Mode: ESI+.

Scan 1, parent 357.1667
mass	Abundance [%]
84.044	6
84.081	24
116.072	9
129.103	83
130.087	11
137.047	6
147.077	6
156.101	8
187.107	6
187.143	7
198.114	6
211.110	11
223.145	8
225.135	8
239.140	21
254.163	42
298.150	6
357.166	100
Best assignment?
By mass alone: 130.087 C6H12NO2+, 129.103 C6H13N2O+, 84.081 C5H10N+. Formula: undetermined. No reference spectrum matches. Observed at 72 s.

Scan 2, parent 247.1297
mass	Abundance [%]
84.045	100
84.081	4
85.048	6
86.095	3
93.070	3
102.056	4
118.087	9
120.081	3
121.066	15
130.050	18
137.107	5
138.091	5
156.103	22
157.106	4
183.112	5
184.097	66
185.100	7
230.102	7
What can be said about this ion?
Tentatively gamma-glutamylvaline, CC(C)C(NC(=O)CCC(N)C(=O)O)C(=O)O (C10H18N2O5, [M+H]+). Likely class: Carboxylic acids and derivatives. (p = 0.53). Observed at 75 s.
Chance of each structure for C10H18N2O5 [M+H]+: gamma-glutamylvaline, CC(C)C(NC(=O)CCC(N)C(=O)O)C(=O)O: 0.53 | 2-amino-5-[[(1S)-1-carboxybutyl]amino]-5-oxopentanoic acid, CCCC(NC(=O)CCC(N)C(=O)O)C(=O)O: 0.04 | H-glu-val-oh, CC(C)C(NC(=O)C(N)CCC(=O)O)C(=O)O: 0.03 | other: 0.40

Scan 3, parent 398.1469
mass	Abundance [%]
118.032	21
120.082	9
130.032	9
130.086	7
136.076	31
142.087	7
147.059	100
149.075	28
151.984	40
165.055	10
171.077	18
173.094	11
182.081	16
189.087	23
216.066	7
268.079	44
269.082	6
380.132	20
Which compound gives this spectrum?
By mass alone: 171.077 C7H11N2O3+, 142.087 C7H12NO2+, 120.082 C8H10N+. Formula: undetermined. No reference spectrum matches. Observed at 103 s.

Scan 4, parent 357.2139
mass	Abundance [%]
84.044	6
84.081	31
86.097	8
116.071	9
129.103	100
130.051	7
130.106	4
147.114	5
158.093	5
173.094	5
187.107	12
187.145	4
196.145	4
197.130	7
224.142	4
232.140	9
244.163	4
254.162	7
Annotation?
Ion C16H29N4O5+, likely [M+H]+ of C16H28N4O5; structure open. (p = 0.78). Observed at 76 s.

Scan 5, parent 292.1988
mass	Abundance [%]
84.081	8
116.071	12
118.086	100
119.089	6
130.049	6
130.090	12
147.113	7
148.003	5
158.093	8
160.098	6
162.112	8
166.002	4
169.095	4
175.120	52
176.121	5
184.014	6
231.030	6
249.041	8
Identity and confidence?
By mass alone: 158.093 C6H12N3O2+, 118.086 C5H12NO2+, 116.071 C5H10NO2+. Tentative formulas, best first: C11H26N5O4+, score 0.14. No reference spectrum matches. Observed at 38 s.

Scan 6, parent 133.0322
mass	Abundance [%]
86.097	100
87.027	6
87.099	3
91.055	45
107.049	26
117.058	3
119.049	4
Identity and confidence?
Formula: undetermined. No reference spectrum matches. Observed at 53 s.

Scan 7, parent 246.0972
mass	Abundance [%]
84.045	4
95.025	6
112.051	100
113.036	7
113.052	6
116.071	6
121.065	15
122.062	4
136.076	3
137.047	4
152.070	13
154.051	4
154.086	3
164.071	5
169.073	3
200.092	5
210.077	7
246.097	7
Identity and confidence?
Ion C10H16NO6+, likely [M+H]+ of C10H15NO6; structure open. Observed at 45 s.

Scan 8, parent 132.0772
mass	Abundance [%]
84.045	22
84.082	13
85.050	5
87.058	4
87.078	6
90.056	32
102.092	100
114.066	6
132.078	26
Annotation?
Best ion formula, uncertain: C4H10N3O2+. Observed at 39 s.

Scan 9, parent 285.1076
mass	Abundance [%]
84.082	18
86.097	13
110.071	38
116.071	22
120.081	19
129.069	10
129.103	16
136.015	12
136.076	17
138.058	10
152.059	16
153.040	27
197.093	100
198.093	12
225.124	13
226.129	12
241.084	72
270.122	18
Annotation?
By mass alone: 120.081 C8H10N+, 116.071 C5H10NO2+, 84.082 C5H10N+. Formula: undetermined. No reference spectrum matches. Observed at 80 s.

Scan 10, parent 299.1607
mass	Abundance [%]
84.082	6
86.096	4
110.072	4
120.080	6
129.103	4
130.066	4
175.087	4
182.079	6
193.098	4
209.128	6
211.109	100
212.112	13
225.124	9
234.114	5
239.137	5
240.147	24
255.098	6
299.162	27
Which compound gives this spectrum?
Best ion formula, uncertain: C14H23N2O5+. (p = 0.77). Observed at 107 s.

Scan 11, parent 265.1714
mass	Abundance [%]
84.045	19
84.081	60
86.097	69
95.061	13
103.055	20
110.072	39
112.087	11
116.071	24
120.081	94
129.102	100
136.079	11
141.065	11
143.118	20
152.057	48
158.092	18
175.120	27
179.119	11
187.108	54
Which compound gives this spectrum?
By mass alone: 120.081 C8H10N+, 86.097 C5H12N+, 84.081 C5H10N+. Formula: undetermined. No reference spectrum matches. Observed at 79 s.

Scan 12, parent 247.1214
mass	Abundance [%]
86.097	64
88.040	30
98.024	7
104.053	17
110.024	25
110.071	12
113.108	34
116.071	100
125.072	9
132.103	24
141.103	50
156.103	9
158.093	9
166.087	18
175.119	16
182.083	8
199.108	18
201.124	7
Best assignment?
By mass alone: 116.071 C5H10NO2+, 113.108 C6H13N2+, 86.097 C5H12N+. Formula: undetermined. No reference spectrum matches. Observed at 106 s.

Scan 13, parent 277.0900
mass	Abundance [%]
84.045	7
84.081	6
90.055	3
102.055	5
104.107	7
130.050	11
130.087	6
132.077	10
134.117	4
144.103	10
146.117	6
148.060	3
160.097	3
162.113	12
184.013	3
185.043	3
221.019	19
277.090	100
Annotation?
By mass alone: 130.050 C5H8NO3+, 84.081 C5H10N+, 84.045 C4H6NO+. Formula: undetermined. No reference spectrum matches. Observed at 38 s.

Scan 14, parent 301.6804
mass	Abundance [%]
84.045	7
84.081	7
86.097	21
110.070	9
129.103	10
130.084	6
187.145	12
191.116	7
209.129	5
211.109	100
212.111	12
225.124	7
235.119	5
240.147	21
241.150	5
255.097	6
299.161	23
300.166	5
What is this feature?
By mass alone: 86.097 C5H12N+, 84.081 C5H10N+, 84.045 C4H6NO+. Formula: undetermined. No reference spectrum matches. Observed at 101 s.

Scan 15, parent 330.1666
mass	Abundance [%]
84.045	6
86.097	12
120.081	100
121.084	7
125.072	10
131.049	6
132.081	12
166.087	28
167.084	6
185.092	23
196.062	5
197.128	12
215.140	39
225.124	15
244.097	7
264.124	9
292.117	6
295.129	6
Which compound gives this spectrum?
Best ion formula, uncertain: C14H24N3O6+. This ion alone may not settle the call. (p = 0.62). Observed at 93 s.

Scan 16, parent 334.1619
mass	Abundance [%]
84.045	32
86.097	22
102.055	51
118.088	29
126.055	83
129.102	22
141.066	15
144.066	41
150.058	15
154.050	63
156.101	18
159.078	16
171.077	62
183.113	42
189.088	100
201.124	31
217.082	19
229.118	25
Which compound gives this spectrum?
[M+H]+ of C13H23N3O7; a weak lead is Ser-Glu-Val, CC(C)C(NC(=O)C(CCC(=O)O)NC(=O)C(N)CO)C(=O)O or something close to it. (p = 0.56). Observed at 70 s.
Chance of each structure for C13H23N3O7 [M+H]+: Ser-Glu-Val, CC(C)C(NC(=O)C(CCC(=O)O)NC(=O)C(N)CO)C(=O)O: 0.56 | Glu-Ser-Val, CC(C)C(NC(=O)C(CO)NC(=O)C(N)CCC(=O)O)C(=O)O: 0.04 | other: 0.40

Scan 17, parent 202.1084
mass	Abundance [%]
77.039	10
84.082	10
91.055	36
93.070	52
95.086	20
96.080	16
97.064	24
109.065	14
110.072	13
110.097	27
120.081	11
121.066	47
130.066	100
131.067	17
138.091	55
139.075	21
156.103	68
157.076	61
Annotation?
Mass differences fit CH2O2 to 156.103, CH2O2 + H2O to 138.091. Ion C9H16NO4+, likely [M+H]+ of C9H15NO4; structure open. Likely class: Carboxylic acids and derivatives. (p = 0.88). Observed at 67 s.

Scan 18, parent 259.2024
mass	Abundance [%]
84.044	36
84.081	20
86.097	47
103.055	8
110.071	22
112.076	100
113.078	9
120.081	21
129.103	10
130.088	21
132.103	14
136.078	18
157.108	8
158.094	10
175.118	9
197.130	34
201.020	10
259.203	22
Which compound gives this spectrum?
Ion C13H27N2O3+, likely [M+H]+ of C13H26N2O3; structure open. (p = 0.76). Observed at 94 s.

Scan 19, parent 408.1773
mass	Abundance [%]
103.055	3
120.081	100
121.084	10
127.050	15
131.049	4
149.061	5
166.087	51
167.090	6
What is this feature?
Ion C19H26N3O7+, likely [M+H]+ of C19H25N3O7; structure open. (p = 0.77). Observed at 92 s.

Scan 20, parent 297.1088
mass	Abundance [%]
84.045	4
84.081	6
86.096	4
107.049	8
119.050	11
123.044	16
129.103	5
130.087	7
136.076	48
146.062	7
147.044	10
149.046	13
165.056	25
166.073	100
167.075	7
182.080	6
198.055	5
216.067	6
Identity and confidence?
The ion is C13H17N2O6+. Observed at 77 s.

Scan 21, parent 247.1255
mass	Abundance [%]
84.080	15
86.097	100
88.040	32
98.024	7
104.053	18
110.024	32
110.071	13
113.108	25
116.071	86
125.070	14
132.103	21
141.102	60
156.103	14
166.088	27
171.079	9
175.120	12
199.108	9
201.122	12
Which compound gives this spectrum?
By mass alone: 132.103 C6H14NO2+, 86.097 C5H12N+, 84.080 C5H10N+. Formula: undetermined. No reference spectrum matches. Observed at 108 s.

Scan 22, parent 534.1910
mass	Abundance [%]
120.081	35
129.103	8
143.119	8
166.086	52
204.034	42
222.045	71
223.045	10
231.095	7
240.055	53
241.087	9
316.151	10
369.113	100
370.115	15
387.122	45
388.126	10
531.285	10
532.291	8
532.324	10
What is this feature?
By mass alone: 143.119 C7H15N2O+, 129.103 C6H13N2O+, 120.081 C8H10N+. Formula: undetermined. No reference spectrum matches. Observed at 87 s.

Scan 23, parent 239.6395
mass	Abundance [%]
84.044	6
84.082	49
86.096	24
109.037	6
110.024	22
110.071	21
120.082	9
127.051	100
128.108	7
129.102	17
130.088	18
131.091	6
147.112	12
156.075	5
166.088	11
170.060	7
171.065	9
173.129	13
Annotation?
Formula: undetermined. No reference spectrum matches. Observed at 101 s.

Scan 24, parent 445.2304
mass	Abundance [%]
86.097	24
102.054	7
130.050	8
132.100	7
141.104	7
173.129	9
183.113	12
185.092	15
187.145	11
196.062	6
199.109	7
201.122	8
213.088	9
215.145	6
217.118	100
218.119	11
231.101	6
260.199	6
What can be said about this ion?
Ion C19H33N4O8+, likely [M+H]+ of C19H32N4O8; structure open. A better scan would help confirm this. (p = 0.92). Observed at 117 s.

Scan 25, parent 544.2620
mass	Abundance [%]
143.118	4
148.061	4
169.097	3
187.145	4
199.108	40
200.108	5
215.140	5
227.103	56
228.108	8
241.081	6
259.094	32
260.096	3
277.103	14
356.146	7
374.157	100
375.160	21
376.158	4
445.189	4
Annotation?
[M+H]+ of C23H37N5O10; a weak lead is CC(NC(=O)C(N)C(C)C)C(=O)N1CCCC1C(=O)NC(CCC(=O)O)C(=O)NC(CCC(=O)O)C(=O)O or something close to it. Likely class: Polypeptides. (p = 0.61). Observed at 100 s.
Chance of each structure for C23H37N5O10 [M+H]+: CC(NC(=O)C(N)C(C)C)C(=O)N1CCCC1C(=O)NC(CCC(=O)O)C(=O)NC(CCC(=O)O)C(=O)O: 0.61 | CC(N)C(=O)NC(C(=O)N1CCCC1C(=O)NC(CCC(=O)O)C(=O)NC(CCC(=O)O)C(=O)O)C(C)C (in silico): 0.04 | other: 0.35

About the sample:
Source: Kyphosus
Instrument: maXis
Preparation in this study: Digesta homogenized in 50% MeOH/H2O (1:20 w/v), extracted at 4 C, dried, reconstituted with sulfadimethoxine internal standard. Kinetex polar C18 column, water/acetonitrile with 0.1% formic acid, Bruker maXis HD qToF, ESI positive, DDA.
Study design: Untargeted LC-MS/MS of digesta from gut subsections of Kyphosus fish (stomach, midgut, hindgut, pyloric caeca) to describe how gut metabolomes change along the gastrointestinal tract. The design is observational, with five fish sampled at several gut positions, paired with 16S microbiota profiling.
Method: polar C18, ESI positive, DDA, maXis HD
Extract: 50% MeOH/H2O
Gut section: midgut 2
Material: gut digesta
Title: Fishgut Samples from Kona June 2019
Accession: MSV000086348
